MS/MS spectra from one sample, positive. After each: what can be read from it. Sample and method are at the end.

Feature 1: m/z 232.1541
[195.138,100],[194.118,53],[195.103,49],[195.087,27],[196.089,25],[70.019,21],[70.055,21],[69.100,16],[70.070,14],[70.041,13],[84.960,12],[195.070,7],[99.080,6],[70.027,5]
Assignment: Best ion formula, uncertain: C11H22NO4+. Some main peaks are unassigned, so the spectrum may be mixed.

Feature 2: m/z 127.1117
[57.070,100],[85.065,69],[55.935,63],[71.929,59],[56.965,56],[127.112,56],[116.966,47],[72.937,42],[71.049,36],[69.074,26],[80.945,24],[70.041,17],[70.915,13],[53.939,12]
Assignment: Best ion formula, uncertain: C8H15O+. This spectrum alone may not be enough to confirm it. Some main peaks are unassigned, so the spectrum may be mixed.

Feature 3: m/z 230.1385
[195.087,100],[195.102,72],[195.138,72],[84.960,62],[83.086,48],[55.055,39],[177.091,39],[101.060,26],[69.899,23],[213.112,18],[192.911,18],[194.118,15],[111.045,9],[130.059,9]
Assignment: The ion is C11H20NO4+.

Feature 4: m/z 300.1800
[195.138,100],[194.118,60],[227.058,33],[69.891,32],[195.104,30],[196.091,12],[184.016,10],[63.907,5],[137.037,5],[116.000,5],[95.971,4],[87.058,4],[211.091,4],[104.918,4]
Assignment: Best ion formula, uncertain: C15H26NO5+. Estimated probability 0.75.
Fragment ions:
194.118 C11H16NO2+
195.104 C14H13N+•
195.138 C12H19O2+

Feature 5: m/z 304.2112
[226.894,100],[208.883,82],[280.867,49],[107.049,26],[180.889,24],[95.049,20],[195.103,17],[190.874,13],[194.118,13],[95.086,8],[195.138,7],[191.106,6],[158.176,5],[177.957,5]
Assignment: Fragments with one fitting formula: 95.086 C7H11+, 95.049 C6H7O+. No formula scored well. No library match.

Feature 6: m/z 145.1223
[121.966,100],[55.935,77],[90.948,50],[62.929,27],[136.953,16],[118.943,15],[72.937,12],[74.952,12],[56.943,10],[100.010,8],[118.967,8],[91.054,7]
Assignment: Best ion formula, uncertain: C8H17O2+. Some main peaks are unassigned, so the spectrum may be mixed.

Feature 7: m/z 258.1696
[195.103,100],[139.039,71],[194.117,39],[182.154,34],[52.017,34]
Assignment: Best ion formula, uncertain: C13H24NO4+. Estimated probability 0.60.
Structure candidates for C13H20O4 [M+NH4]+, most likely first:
ethyl 2-oxo-1-(3-oxobutyl)cyclohexane-1-carboxylate, CCOC(=O)C1(CCC(C)=O)CCCCC1=O 12%
not listed 88%
Fragment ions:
139.039 C7H7O3+
182.154 C11H20NO+
194.117 C11H16NO2+

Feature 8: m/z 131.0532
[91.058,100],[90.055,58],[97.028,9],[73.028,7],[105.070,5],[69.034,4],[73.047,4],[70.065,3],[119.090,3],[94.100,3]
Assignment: No formula scored well. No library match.
